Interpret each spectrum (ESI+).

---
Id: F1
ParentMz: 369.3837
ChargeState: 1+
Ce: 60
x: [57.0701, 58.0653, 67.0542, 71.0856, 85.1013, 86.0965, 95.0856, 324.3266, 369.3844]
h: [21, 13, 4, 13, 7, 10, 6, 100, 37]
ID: Likely Stearamidopropyl dimethylamine, CCCCCCCCCCCCCCCCCC(=O)NCCCN(C)C or a close isomer (C23H48N2O, [M+H]+). Retention 10.2 min.
Ranked candidates for C23H48N2O [M+H]+: 72% Stearamidopropyl dimethylamine, CCCCCCCCCCCCCCCCCC(=O)NCCCN(C)C; 10% N-[3-(dimethylamino)propyl]-16-methylheptadecanamide, CC(C)CCCCCCCCCCCCCCC(=O)NCCCN(C)C; 18% not listed
Peak assignments: 57.0701 C4H9+; 58.0653 C3H8N+; 67.0542 C5H7+; 71.0856 C5H11+; 85.1013 C6H13+; 86.0965 C5H12N+; 95.0856 C7H11+; 324.3266 C21H42NO+ loss of C2H7N; 369.3844 C23H49N2O+ precursor

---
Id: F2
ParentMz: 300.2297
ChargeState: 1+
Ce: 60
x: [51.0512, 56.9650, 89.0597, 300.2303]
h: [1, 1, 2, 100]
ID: The ion is C18H31NNaO+. Another ion of the same compound would help confirm this. Retention 10.2 min.

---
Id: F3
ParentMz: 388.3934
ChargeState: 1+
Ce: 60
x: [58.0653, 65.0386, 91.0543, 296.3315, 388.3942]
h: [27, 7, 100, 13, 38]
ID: Likely N-Benzyldimethylstearyl ammonium, CCCCCCCCCCCCCCCCCC[N+](C)(C)Cc1ccccc1 or a close isomer (C27H50N, [M]+). Retention 10.3 min.
Ranked candidates for C27H50N [M]+: 87% N-Benzyldimethylstearyl ammonium, CCCCCCCCCCCCCCCCCC[N+](C)(C)Cc1ccccc1; 13% not listed
Peak assignments: 58.0653 C3H8N+; 65.0386 C5H5+; 91.0543 C7H7+; 296.3315 C20H42N+ loss of C7H8; 388.3942 C27H50N+ precursor

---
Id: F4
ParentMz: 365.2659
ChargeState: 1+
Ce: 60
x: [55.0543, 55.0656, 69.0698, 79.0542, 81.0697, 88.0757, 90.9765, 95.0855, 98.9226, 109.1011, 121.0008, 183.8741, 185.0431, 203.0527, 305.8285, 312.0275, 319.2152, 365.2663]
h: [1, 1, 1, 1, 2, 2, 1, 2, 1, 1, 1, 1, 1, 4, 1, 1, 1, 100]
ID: Low-mass fragments fit 109.1011 C8H13+, 95.0855 C7H11+, 88.0757 C4H10NO+, 81.0697 C6H9+, 79.0542 C6H7+, 69.0698 C5H9+, 55.0543 C4H7+. No confident formula. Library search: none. Retention 10.3 min.

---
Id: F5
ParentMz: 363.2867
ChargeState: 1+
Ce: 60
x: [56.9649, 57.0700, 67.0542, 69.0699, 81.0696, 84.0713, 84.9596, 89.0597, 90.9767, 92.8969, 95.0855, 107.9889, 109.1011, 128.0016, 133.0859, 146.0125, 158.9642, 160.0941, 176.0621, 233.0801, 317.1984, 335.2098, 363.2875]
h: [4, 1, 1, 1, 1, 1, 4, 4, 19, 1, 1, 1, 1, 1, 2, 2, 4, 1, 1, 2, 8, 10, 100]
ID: Low-mass fragments fit 133.0859 C6H13O3+, 109.1011 C8H13+, 95.0855 C7H11+, 89.0597 C4H9O2+, 81.0696 C6H9+, 69.0699 C5H9+, 67.0542 C5H7+. Commonly read as 89.0597 (polyethylene glycol unit), though other structures fit. No confident formula. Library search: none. Retention 10.3 min.

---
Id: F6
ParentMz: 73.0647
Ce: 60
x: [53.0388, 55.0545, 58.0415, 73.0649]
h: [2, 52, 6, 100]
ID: C4H9O+; most likely C4H8O as [M+H]+. No structure assigned. Retention 10.3 min.
Ranked candidates for C4H8O [M+H]+: 33% Butanone, CCC(C)=O; 11% 2-methylpropanal, CC(C)C=O; 56% not listed
Peak assignments: 55.0545 C4H7+ loss of H2O; 73.0649 C4H9O+ precursor

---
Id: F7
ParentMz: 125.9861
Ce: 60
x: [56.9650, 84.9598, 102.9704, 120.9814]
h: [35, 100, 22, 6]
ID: Reads as calcium adduct ion (CaC3H4NO2+). Retention 10.3 min.

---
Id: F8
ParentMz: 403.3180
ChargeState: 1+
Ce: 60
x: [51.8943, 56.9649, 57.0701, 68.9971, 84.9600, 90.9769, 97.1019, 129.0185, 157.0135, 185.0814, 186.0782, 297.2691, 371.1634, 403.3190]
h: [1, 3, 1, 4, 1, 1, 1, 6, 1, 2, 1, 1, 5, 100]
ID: Low-mass fragments fit 157.0135 C6H5O5+, 129.0185 C5H5O4+, 57.0701 C4H9+. No confident formula. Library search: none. Retention 10.3 min.

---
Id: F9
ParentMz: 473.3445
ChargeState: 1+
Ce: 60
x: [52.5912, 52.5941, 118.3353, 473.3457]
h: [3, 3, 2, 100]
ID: The ion is C24H50NaO7+. Another ion of the same compound would help confirm this. Retention 10.3 min.

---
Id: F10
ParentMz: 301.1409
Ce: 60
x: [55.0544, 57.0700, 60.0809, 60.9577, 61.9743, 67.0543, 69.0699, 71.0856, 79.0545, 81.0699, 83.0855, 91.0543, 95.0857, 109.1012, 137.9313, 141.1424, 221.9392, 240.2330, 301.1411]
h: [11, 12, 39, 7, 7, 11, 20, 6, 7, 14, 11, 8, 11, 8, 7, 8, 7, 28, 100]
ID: Ion formula probably C16H22NaO4+. This scan alone may not settle the call. Retention 10.3 min.
Peak assignments: 55.0544 C4H7+; 57.0700 C4H9+; 67.0543 C5H7+; 69.0699 C5H9+; 71.0856 C5H11+; 79.0545 C6H7+; 81.0699 C6H9+; 83.0855 C6H11+; 91.0543 C7H7+; 95.0857 C7H11+; 109.1012 C8H13+; 301.1411 C16H22NaO4+ precursor

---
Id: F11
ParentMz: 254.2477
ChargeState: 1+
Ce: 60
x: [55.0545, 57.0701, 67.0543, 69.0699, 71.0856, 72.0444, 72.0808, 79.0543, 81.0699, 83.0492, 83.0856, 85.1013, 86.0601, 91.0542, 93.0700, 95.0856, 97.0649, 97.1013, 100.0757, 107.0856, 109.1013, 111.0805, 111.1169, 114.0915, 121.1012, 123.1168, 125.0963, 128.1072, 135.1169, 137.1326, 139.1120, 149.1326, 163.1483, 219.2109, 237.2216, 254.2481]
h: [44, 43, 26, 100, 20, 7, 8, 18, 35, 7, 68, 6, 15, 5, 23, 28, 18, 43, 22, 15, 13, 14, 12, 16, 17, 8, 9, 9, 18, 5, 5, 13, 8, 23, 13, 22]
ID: Tentatively the lipid FA 16:1 amide (C16H31NO, [M+H]+). Retention 10.3 min.
Peak assignments: 55.0545 C4H7+; 57.0701 C4H9+; 67.0543 C5H7+; 69.0699 C5H9+; 71.0856 C5H11+; 72.0444 C3H6NO+; 72.0808 C4H10N+; 79.0543 C6H7+; 81.0699 C6H9+; 83.0492 C5H7O+; 83.0856 C6H11+; 85.1013 C6H13+; 86.0601 C4H8NO+; 91.0542 C7H7+; 93.0700 C7H9+; 95.0856 C7H11+; 97.0649 C6H9O+; 97.1013 C7H13+; 100.0757 C5H10NO+; 107.0856 C8H11+; 109.1013 C8H13+; 111.0805 C7H11O+; 111.1169 C8H15+; 114.0915 C6H12NO+; 121.1012 C9H13+; 123.1168 C9H15+; 125.0963 C8H13O+; 128.1072 C7H14NO+; 135.1169 C10H15+; 137.1326 C10H17+; 139.1120 C9H15O+; 219.2109 C16H27+ loss of H2O + NH3; 237.2216 C16H29O+ loss of NH3; 254.2481 C16H32NO+ precursor

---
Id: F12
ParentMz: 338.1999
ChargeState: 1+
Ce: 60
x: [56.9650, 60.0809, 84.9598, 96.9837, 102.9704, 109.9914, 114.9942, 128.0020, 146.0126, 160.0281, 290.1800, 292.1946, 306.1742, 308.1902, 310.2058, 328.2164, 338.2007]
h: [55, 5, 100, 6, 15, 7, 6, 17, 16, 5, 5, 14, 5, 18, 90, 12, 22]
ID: Mass differences fit CO to 310.2058, CH2O to 308.1902, CH2O2 to 292.1946. No confident formula. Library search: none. Retention 10.3 min.

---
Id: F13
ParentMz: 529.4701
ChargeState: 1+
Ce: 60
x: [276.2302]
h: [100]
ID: Tentatively the lipid FA 16:1 amide (C16H31NO, [2M+Na]+). Another ion of the same compound would help confirm this. Retention 10.3 min.
Peak assignments: 276.2302 C16H31NNaO+

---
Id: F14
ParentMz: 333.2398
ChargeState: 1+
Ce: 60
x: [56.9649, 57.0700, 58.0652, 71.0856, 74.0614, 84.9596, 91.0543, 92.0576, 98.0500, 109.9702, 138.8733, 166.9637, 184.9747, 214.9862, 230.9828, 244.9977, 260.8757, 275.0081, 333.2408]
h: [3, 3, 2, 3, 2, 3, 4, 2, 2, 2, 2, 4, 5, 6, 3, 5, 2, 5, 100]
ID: The ion is C19H34NaO3+. Another ion of the same compound would help confirm this. Retention 10.3 min.

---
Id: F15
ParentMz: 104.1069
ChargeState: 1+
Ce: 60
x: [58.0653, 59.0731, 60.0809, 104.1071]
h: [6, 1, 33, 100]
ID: [M]+ of C5H14NO; best candidate, uncertain: Choline, C[N+](C)(C)CCO. Retention 10.3 min.
Ranked candidates for C5H14NO [M]+: 69% Choline, C[N+](C)(C)CCO; 31% not listed
Peak assignments: 58.0653 C3H8N+ loss of C2H6O; 60.0809 C3H10N+ loss of C2H4O; 104.1071 C5H14NO+ precursor

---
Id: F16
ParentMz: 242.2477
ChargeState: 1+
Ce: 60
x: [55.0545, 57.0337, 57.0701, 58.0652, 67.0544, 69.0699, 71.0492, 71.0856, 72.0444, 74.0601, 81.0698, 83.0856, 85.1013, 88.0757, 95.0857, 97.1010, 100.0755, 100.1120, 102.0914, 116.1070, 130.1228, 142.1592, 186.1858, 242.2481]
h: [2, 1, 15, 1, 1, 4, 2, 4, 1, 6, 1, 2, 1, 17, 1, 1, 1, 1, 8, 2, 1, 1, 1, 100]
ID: [M+H]+ of C15H31NO; a weak lead is Pentadecanamide, CCCCCCCCCCCCCCC(N)=O or something close to it. Retention 10.4 min.
Ranked candidates for C15H31NO [M+H]+: 29% Pentadecanamide, CCCCCCCCCCCCCCC(N)=O; 71% not listed
Peak assignments: 55.0545 C4H7+; 57.0337 C3H5O+; 57.0701 C4H9+; 58.0652 C3H8N+; 67.0544 C5H7+; 69.0699 C5H9+; 71.0492 C4H7O+; 71.0856 C5H11+; 72.0444 C3H6NO+; 74.0601 C3H8NO+; 81.0698 C6H9+; 83.0856 C6H11+; 85.1013 C6H13+; 88.0757 C4H10NO+; 95.0857 C7H11+; 97.1010 C7H13+; 100.0755 C5H10NO+; 100.1120 C6H14N+; 102.0914 C5H12NO+; 116.1070 C6H14NO+; 130.1228 C7H16NO+; 142.1592 C9H20N+; 186.1858 C11H24NO+ loss of C4H8; 242.2481 C15H32NO+ precursor

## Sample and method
Species: Cormus domestica
MS platform: Thermo Q Exactive Orbitrap
Study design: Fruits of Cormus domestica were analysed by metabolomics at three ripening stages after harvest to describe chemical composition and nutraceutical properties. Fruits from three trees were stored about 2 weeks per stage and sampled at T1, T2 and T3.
Sample metadata: method: positive mode, data-dependent top5 MS2; material: fruit; time: T2 (ripening stage 2); extract: ethanol:water 4:1; chromatography: Reversed phase; ACQUITY UPLC BEH C18 (100 x 2.1mm,1.7um)
Title: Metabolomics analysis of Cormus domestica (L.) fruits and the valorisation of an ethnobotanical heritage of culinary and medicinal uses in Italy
